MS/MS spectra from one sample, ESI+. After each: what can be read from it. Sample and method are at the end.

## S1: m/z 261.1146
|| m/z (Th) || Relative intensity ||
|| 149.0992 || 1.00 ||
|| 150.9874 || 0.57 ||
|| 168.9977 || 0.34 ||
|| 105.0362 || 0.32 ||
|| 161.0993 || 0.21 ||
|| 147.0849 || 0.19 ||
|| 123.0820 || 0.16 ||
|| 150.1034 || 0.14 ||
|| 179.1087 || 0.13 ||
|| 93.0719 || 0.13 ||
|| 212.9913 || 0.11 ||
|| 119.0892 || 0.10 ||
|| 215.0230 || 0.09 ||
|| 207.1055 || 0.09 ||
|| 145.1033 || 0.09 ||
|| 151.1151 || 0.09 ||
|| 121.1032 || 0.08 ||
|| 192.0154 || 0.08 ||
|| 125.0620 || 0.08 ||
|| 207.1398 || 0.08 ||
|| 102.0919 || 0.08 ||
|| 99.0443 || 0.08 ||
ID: Fragments with one fitting formula: 121.1032 C9H13+, 93.0719 C7H9+. Retention time: 3.2 min.

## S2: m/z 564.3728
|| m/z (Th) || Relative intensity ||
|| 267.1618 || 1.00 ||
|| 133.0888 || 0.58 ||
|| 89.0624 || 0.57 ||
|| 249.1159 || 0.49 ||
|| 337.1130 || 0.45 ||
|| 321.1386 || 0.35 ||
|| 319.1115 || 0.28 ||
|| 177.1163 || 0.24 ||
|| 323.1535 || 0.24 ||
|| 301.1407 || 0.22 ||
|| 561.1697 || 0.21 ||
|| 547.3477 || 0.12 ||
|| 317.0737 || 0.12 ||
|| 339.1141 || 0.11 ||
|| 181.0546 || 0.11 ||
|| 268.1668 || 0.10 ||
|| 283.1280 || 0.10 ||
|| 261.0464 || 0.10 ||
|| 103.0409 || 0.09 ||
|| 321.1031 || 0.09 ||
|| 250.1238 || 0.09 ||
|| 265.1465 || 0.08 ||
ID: Ion formula probably C28H54NO10+. This spectrum alone may not be enough to confirm it. Estimated probability 0.53. Retention time: 3.3 min.
Peaks:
- 103.0409 = C4H7O3+
- 250.1238 = C17H16NO+
- 267.1618 = C15H23O4+
- 301.1407 = C18H21O4+
- 337.1130 = C13H21O10+
- 547.3477 = C28H51O10+ loss of NH3

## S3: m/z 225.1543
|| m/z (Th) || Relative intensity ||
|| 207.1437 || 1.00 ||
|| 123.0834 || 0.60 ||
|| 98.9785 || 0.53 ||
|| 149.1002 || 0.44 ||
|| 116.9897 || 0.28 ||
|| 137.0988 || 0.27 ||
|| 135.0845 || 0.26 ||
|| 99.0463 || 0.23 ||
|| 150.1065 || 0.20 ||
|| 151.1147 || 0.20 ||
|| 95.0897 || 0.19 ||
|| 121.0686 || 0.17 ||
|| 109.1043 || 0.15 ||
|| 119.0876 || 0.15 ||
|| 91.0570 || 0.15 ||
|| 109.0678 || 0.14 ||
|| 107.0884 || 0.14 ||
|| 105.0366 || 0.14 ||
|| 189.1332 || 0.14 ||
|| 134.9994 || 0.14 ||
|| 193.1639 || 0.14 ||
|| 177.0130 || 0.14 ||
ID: Neutral losses: H2O to 207.1437, 2 H2O to 189.1332. Retention time: 3.6 min.

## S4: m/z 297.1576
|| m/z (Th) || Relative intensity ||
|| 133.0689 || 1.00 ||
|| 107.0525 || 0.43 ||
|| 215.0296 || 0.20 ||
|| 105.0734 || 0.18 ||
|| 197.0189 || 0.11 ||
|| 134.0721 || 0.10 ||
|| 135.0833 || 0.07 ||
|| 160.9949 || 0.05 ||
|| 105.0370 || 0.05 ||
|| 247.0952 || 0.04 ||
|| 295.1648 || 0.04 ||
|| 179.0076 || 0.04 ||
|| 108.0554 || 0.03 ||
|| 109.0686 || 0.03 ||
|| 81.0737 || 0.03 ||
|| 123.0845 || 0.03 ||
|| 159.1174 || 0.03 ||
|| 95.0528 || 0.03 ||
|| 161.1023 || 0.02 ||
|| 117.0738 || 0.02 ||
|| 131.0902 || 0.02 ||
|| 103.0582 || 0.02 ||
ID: Ion formula probably C18H21N2O2+. A better scan would help confirm this. Much of the strong signal is not assigned to this ion. Retention time: 3.7 min.

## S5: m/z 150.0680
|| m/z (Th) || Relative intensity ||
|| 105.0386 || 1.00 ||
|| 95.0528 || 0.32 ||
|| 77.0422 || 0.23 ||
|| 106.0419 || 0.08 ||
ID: Ion formula probably C7H8N3O+. A better scan would help confirm this. Much of the strong signal is not assigned to this ion. Retention time: 3.7 min.

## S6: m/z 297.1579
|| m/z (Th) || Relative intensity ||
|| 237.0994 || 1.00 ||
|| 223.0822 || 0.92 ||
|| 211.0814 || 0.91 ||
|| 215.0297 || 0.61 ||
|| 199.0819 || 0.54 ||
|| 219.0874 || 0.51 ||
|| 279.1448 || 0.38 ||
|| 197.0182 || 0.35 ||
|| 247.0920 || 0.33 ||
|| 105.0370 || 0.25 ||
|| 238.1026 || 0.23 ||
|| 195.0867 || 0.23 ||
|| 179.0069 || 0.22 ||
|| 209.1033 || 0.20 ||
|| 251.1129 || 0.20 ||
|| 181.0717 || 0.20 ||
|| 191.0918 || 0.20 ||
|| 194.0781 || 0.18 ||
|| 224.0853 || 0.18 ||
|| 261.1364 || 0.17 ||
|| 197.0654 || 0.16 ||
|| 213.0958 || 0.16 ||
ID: Ion C18H21N2O2+, likely [M+H]+ of C18H20N2O2; structure open. Much of the strong signal is not assigned to this ion. Retention time: 3.7 min.

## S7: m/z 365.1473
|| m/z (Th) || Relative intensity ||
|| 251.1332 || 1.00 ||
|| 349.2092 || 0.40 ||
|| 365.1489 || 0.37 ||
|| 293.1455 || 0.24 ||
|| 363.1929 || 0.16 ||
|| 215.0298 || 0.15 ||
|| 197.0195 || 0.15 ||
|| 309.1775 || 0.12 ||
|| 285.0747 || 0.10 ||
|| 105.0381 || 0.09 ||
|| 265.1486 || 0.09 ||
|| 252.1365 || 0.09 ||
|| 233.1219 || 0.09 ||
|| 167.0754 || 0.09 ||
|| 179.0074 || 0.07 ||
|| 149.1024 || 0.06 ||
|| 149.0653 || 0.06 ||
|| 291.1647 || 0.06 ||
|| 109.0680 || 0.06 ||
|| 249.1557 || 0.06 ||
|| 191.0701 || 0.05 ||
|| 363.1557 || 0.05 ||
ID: Ion formula probably C19H22N2NaO4+. Another ion of the same compound would help confirm this. Estimated probability 0.62. Retention time: 3.8 min.
Peaks:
- 197.0195 = C10H6NaO3+
- 215.0298 = C10H8NaO4+
- 365.1489 = C19H22N2NaO4+ (precursor)

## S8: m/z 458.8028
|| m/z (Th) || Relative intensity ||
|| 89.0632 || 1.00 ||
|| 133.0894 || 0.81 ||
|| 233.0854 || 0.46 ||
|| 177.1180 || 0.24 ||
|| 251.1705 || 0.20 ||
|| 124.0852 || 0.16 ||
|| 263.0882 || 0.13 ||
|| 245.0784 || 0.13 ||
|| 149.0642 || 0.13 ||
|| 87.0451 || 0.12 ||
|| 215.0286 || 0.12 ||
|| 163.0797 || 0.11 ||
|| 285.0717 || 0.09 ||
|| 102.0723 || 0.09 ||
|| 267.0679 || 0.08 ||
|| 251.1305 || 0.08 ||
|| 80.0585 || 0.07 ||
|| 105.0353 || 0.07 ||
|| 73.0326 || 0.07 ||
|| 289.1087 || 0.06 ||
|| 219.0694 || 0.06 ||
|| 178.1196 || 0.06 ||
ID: Fragments with one fitting formula: 87.0451 C4H7O2+. Retention time: 3.8 min.

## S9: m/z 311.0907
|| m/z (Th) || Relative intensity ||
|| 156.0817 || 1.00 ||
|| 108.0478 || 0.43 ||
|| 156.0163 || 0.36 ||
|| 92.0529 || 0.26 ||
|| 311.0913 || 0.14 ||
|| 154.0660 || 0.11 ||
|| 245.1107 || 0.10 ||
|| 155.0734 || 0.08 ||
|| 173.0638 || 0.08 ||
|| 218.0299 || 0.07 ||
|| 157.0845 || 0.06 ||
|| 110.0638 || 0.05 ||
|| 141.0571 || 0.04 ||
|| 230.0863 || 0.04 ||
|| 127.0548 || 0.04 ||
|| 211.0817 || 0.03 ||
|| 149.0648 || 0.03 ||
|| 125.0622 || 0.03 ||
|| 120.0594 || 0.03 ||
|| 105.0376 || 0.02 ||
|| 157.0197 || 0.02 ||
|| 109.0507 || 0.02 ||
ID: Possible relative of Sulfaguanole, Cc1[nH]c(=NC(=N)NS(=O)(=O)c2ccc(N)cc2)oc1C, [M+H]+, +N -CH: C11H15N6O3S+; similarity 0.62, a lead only. Retention time: 3.9 min.

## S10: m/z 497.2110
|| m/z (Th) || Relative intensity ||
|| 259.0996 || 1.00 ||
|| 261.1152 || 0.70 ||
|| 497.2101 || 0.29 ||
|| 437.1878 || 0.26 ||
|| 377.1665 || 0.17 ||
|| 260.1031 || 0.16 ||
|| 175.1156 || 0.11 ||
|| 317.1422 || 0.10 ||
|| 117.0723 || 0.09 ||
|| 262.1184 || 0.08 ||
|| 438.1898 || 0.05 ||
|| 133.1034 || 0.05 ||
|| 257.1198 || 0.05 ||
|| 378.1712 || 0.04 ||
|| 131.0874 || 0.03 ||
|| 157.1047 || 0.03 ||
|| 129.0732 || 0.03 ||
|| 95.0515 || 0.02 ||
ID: Neutral losses: C2H4O2 to 437.1878. Tentative formulas, best first: C27H33N2O5S+ (98% of fragment height). Retention time: 4.8 min.

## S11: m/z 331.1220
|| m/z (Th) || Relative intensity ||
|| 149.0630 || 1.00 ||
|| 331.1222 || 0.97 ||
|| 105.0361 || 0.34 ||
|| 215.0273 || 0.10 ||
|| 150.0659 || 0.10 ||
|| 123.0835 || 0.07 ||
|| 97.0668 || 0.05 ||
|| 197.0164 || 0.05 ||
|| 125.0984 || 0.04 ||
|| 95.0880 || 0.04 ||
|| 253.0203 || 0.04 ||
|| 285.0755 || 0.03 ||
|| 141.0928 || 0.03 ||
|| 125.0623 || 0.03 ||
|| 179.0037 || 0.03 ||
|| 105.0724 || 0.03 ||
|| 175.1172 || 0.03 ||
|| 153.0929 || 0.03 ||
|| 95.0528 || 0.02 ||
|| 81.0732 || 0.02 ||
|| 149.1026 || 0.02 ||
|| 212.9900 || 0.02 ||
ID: Ion formula probably C18H19O6+. A better scan would help confirm this. Much of the strong signal is not assigned to this ion. Retention time: 4.8 min.

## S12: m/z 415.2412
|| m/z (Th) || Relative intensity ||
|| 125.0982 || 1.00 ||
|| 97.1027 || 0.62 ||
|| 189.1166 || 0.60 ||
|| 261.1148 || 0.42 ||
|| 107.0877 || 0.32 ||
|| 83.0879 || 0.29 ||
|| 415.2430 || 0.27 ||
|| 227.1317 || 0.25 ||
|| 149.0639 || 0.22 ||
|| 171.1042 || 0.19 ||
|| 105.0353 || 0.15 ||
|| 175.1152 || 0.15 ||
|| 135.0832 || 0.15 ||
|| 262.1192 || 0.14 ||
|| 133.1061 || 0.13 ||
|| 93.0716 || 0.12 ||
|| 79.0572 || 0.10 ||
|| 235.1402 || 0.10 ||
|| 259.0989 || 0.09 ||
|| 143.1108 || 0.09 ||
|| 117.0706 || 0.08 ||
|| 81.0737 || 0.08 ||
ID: Fragments with one fitting formula: 125.0982 C8H13O+, 97.1027 C7H13+, 93.0716 C7H9+. Retention time: 4.8 min.

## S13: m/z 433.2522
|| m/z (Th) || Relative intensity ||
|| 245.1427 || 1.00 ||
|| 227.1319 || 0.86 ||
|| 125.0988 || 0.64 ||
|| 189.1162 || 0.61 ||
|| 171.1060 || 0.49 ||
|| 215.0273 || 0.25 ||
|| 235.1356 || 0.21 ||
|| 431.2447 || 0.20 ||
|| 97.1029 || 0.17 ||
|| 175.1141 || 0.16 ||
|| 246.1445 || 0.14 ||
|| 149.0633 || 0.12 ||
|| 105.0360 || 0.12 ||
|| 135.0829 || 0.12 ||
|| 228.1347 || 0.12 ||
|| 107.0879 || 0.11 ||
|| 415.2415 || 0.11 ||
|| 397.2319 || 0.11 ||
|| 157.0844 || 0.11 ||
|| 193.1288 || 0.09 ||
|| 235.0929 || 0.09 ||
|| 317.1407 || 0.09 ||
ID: Neutral losses: H2O to 415.2415, 2 H2O to 397.2319. Fragments with one fitting formula: 97.1029 C7H13+. Retention time: 4.8 min.

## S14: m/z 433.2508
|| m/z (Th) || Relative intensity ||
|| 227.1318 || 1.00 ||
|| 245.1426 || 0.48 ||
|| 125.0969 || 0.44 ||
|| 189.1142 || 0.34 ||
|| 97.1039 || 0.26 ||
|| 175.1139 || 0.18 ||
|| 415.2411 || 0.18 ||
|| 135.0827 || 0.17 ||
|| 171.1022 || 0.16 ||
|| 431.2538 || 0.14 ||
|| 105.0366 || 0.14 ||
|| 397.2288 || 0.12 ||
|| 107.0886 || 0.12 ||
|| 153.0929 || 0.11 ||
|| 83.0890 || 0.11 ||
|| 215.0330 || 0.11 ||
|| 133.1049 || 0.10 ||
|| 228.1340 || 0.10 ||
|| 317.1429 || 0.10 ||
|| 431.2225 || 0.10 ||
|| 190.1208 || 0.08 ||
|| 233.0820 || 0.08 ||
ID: Neutral losses: H2O to 415.2411, 2 H2O to 397.2288. Retention time: 4.9 min.

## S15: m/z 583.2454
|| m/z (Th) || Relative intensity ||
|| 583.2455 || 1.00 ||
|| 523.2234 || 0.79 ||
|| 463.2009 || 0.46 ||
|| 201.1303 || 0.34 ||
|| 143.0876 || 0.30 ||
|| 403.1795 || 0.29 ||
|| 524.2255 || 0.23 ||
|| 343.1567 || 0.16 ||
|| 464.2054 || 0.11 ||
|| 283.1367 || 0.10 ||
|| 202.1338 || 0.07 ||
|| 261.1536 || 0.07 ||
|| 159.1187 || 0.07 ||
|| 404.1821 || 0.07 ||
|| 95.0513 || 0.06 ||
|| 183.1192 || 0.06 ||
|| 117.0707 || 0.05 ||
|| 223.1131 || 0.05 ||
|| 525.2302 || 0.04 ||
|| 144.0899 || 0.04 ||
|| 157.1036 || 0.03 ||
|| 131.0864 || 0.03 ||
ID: Neutral losses: C2H4O2 to 523.2234, C6H12O6 to 403.1795. Fragments with one fitting formula: 95.0513 C6H7O+. Tentative formulas, best first: C26H39N4O9S+ (100% of fragment height). Retention time: 5.0 min.

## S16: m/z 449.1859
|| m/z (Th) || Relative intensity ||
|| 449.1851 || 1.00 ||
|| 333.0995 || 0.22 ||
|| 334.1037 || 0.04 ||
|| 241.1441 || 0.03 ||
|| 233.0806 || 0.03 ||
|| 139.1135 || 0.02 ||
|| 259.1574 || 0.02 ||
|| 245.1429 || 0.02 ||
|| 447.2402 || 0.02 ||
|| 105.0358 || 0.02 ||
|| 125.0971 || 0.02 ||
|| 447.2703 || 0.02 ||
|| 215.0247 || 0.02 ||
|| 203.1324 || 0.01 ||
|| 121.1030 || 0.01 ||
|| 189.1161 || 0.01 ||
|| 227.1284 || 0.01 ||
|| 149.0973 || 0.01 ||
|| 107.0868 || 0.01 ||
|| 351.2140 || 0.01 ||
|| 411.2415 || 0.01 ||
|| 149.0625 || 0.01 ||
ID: Fragments with one fitting formula: 121.1030 C9H13+, 107.0868 C8H11+. Retention time: 5.0 min.

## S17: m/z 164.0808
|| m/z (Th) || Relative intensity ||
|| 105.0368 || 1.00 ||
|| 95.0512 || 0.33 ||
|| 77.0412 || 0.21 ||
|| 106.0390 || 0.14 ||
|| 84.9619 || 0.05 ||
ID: Ion formula probably C10H11O2+. What was isolated is the M+1 isotope of that ion. Retention time: 5.1 min.

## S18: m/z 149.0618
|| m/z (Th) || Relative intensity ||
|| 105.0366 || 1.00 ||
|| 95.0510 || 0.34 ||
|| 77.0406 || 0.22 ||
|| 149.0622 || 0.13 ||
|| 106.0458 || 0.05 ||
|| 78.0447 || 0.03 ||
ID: The ion is C9H9O2+. A better scan would help confirm this. Much of the strong signal is not assigned to this ion. Retention time: 5.1 min.

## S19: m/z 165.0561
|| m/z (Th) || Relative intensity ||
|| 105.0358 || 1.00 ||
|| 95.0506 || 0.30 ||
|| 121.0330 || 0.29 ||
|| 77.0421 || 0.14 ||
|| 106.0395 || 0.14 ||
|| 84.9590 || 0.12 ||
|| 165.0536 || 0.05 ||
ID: The ion is C9H9O3+. A better scan would help confirm this. Much of the strong signal is not assigned to this ion. Retention time: 5.2 min.

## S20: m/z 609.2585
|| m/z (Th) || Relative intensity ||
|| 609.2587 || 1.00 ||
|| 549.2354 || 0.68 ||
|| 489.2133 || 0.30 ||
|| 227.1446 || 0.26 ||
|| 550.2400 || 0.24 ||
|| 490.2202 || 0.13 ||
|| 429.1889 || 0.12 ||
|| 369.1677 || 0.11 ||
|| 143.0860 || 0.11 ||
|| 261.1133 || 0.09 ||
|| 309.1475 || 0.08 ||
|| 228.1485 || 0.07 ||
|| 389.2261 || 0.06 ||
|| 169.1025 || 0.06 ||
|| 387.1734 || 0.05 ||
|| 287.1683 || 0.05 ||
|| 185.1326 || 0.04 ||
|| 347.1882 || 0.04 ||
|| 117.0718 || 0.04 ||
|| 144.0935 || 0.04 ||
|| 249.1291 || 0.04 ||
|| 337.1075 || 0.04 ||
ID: Ion C28H42NaO13+, likely [M+Na]+ of C28H42O13; structure open. A better scan would help confirm this. Estimated probability 0.89. Retention time: 5.3 min.
Peaks:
- 117.0718 = C9H9+
- 143.0860 = C11H11+
- 169.1025 = C13H13+
- 227.1446 = C16H19O+
- 249.1291 = C18H17O+
- 287.1683 = C18H23O3+
- 337.1075 = C11H22NaO10+
- 347.1882 = C20H27O5+
- 369.1677 = C20H26NaO5+
- 389.2261 = C21H34NaO5+
- 429.1889 = C22H30NaO7+
- 609.2587 = C28H42NaO13+ (precursor)

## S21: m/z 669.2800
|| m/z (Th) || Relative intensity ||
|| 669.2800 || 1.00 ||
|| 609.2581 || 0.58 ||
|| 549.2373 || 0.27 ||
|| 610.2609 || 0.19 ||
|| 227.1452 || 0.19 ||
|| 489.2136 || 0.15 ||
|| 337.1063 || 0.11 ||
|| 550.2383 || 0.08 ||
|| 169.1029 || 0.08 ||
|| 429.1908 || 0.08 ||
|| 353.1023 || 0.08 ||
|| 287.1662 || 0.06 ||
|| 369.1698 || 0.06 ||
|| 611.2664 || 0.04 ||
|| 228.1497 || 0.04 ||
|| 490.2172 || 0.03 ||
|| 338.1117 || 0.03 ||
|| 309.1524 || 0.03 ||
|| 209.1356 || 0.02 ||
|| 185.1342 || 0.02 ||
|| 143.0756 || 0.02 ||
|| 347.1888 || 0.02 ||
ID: Ion formula probably C30H46NaO15+. Estimated probability 0.69. Retention time: 5.3 min.
Peaks:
- 169.1029 = C13H13+
- 227.1452 = C16H19O+
- 287.1662 = C18H23O3+
- 369.1698 = C20H26NaO5+
- 429.1908 = C22H30NaO7+
- 489.2136 = C24H34NaO9+
- 669.2800 = C30H46NaO15+ (precursor)

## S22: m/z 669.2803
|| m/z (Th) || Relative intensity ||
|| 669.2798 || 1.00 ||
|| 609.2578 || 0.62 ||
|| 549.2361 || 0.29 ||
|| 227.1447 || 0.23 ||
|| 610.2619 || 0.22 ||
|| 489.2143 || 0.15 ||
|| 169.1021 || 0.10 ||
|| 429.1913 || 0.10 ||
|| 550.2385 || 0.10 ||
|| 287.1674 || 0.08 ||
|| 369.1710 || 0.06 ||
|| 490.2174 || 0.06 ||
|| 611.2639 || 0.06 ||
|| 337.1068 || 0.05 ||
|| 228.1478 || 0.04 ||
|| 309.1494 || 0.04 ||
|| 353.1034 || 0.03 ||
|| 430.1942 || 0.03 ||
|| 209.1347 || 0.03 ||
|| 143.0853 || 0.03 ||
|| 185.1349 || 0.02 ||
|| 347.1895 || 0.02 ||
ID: Ion formula probably C30H46NaO15+. A better scan would help confirm this. Estimated probability 0.71. Retention time: 5.3 min.
Peaks:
- 169.1021 = C13H13+
- 209.1347 = C16H17+
- 227.1447 = C16H19O+
- 287.1674 = C18H23O3+
- 369.1710 = C20H26NaO5+
- 429.1913 = C22H30NaO7+
- 489.2143 = C24H34NaO9+
- 669.2798 = C30H46NaO15+ (precursor)

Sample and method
Organism: Homo sapiens
Instrument: maXis
Preparation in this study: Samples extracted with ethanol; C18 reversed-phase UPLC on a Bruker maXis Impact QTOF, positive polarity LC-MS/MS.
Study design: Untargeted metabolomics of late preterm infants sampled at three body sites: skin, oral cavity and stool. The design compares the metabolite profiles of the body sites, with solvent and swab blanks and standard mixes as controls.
Material: oral cavity swab
Method: C18 RP-UPLC maXis Impact positive mode
Clinical group: healthy late preterm infant
